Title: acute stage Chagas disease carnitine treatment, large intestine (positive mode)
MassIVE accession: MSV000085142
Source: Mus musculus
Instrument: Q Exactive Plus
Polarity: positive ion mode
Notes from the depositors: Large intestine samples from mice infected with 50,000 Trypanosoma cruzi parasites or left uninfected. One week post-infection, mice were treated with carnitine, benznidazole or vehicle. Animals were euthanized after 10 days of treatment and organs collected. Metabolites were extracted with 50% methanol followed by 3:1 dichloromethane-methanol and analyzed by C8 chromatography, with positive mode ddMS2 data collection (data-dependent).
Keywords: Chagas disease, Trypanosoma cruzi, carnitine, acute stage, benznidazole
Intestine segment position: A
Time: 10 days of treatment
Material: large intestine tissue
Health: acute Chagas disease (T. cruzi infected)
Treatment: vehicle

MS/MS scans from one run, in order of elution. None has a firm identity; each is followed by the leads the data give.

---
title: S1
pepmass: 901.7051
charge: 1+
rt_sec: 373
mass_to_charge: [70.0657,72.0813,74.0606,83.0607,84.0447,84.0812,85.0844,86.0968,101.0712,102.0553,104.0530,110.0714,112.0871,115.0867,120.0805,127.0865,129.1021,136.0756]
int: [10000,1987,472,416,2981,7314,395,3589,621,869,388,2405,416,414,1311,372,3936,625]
By mass alone: 120.0805 C8H10N+, 110.0714 C5H8N3+, 102.0553 C4H8NO2+, 101.0712 C4H9N2O+, 86.0968 C5H12N+, 84.0812 C5H10N+, 84.0447 C4H6NO+, 72.0813 C4H10N+, 70.0657 C4H8N+. Often a marker: 110.0714 (histidine immonium), 86.0968 (leucine or isoleucine immonium), 84.0812 (lysine or pipecolate immonium); isomers are possible. No formula scored well. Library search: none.

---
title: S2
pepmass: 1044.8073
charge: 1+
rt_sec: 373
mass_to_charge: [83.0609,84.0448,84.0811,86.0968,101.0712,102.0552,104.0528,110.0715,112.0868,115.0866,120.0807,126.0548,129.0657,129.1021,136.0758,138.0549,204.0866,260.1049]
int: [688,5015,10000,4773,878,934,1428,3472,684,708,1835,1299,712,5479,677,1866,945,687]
By mass alone: 129.0657 C5H9N2O2+, 120.0807 C8H10N+, 115.0866 C5H11N2O+, 112.0868 C5H10N3+, 102.0552 C4H8NO2+, 101.0712 C4H9N2O+, 86.0968 C5H12N+, 84.0811 C5H10N+, 84.0448 C4H6NO+, 83.0609 C4H7N2+. Often a marker: 120.0807 (phenylalanine immonium), 86.0968 (leucine or isoleucine immonium), 84.0811 (lysine or pipecolate immonium); isomers are possible. No formula scored well. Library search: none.

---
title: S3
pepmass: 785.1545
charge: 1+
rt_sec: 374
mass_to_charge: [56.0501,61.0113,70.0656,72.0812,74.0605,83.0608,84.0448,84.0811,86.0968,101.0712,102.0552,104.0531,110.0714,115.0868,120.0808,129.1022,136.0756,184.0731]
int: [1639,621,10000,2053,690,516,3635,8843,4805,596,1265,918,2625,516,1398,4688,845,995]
By mass alone: 120.0808 C8H10N+, 115.0868 C5H11N2O+, 110.0714 C5H8N3+, 102.0552 C4H8NO2+, 101.0712 C4H9N2O+, 86.0968 C5H12N+, 84.0811 C5H10N+, 84.0448 C4H6NO+, 83.0608 C4H7N2+, 74.0605 C3H8NO+, 72.0812 C4H10N+, 70.0656 C4H8N+, 56.0501 C3H6N+. Often a marker: 110.0714 (histidine immonium), 84.0811 (lysine or pipecolate immonium), 84.0448 (glutamate or glutamine fragment); isomers are possible. No formula scored well. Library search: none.

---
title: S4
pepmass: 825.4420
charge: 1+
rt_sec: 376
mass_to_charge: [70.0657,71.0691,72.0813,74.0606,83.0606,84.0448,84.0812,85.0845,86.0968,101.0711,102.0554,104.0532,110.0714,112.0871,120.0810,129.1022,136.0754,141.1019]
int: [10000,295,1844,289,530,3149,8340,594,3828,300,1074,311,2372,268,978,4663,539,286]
By mass alone: 120.0810 C8H10N+, 110.0714 C5H8N3+, 102.0554 C4H8NO2+, 86.0968 C5H12N+, 84.0812 C5H10N+, 84.0448 C4H6NO+, 83.0606 C4H7N2+, 72.0813 C4H10N+, 70.0657 C4H8N+. Often a marker: 110.0714 (histidine immonium), 86.0968 (leucine or isoleucine immonium), 84.0812 (lysine or pipecolate immonium); isomers are possible. No formula scored well. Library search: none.

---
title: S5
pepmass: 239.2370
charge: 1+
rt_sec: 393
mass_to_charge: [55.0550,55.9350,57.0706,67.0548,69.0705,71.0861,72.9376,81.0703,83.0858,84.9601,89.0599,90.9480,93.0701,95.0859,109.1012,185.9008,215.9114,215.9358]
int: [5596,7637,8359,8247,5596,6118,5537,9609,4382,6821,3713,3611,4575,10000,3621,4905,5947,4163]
By mass alone: 109.1012 C8H13+, 95.0859 C7H11+, 83.0858 C6H11+, 81.0703 C6H9+, 71.0861 C5H11+, 69.0705 C5H9+, 67.0548 C5H7+, 57.0706 C4H9+, 55.0550 C4H7+. No formula scored well. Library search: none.

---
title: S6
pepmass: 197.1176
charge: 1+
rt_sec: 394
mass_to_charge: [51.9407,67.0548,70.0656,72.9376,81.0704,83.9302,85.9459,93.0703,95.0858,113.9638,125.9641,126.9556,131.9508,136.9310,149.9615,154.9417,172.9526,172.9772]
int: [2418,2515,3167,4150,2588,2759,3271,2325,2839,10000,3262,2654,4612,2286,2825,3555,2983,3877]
By mass alone: 95.0858 C7H11+, 93.0703 C7H9+, 81.0704 C6H9+, 67.0548 C5H7+. No formula scored well. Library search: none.

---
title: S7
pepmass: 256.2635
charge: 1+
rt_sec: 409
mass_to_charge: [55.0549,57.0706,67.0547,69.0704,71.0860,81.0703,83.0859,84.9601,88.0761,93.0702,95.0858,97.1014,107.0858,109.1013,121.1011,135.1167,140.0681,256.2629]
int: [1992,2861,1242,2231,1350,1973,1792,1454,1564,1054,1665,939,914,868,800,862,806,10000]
C16H34NO+; most likely C16H33NO as [M+H]+. No structure assigned. Estimated probability 0.74.
Candidates for C16H33NO [M+H]+, with the chance of each: Palmitamide, CCCCCCCCCCCCCCCC(N)=O 0.11 | none of these 0.89
Fragment ions: 55.0549: C4H7+ | 57.0706: C4H9+ | 67.0547: C5H7+ | 69.0704: C5H9+ | 71.0860: C5H11+ | 81.0703: C6H9+ | 83.0859: C6H11+ | 88.0761: C4H10NO+ | 93.0702: C7H9+ | 95.0858: C7H11+ | 97.1014: C7H13+ | 107.0858: C8H11+ | 109.1013: C8H13+ | 121.1011: C9H13+ | 135.1167: C10H15+ | 256.2629: C16H34NO+ (precursor)

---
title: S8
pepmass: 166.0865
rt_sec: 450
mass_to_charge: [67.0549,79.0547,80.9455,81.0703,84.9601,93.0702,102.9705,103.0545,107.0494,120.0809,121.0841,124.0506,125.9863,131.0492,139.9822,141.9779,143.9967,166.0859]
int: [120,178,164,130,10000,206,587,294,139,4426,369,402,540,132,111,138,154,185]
C9H12NO2+; most likely C9H11NO2 as [M+H]+. No structure assigned. Much of the strong signal is not assigned to this ion.
